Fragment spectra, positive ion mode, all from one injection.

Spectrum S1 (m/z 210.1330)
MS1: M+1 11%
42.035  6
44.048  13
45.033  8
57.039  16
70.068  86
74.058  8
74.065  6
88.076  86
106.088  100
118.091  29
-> Composition C8H20NO5+; not identified further. Much of the strong signal is not assigned to this ion. RT = 165 s

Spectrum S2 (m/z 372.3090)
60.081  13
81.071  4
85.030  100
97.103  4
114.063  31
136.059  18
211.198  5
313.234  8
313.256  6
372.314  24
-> Composition C21H42NO4+; not identified further. Much of the strong signal is not assigned to this ion. RT = 166 s

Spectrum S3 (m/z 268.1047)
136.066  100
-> Composition C10H14N5O4+; not identified further. This scan alone may not settle the call. Much of the strong signal is not assigned to this ion. RT = 166 s

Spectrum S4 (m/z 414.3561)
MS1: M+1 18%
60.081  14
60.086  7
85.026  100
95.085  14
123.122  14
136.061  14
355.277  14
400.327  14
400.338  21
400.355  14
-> Composition C24H48NO4+; not identified further. This scan alone may not settle the call. Much of the strong signal is not assigned to this ion. RT = 166 s

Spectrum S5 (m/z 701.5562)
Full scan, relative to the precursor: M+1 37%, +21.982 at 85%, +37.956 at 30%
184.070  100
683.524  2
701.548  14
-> Composition C39H78N2O6P+; not identified further. This scan alone may not settle the call. RT = 166 s

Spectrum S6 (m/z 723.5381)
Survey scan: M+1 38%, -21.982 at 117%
86.095  9
540.443  9
540.482  43
664.463  100 <C36H68NNaO6P+>
664.525  17
-> Likely the lipid SM 34:2;O2 (C39H77N2O6P, [M+Na]+). RT = 166 s

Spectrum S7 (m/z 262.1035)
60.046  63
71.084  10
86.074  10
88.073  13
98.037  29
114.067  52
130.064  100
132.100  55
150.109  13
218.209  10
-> Composition C9H16N3O6+; not identified further. This scan alone may not settle the call. RT = 167 s

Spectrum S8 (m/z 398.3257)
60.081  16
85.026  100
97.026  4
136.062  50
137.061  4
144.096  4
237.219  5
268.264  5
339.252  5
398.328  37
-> Composition C23H44NO4+; not identified further. This scan alone may not settle the call. Much of the strong signal is not assigned to this ion. RT = 167 s

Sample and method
Organism or sample type: Homo sapiens
MS platform: ABI Sciex 6600 TripleTOF
Strain: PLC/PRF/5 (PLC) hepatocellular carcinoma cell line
Material: Cultured cells
Genotype: circLARP2 knockout
Run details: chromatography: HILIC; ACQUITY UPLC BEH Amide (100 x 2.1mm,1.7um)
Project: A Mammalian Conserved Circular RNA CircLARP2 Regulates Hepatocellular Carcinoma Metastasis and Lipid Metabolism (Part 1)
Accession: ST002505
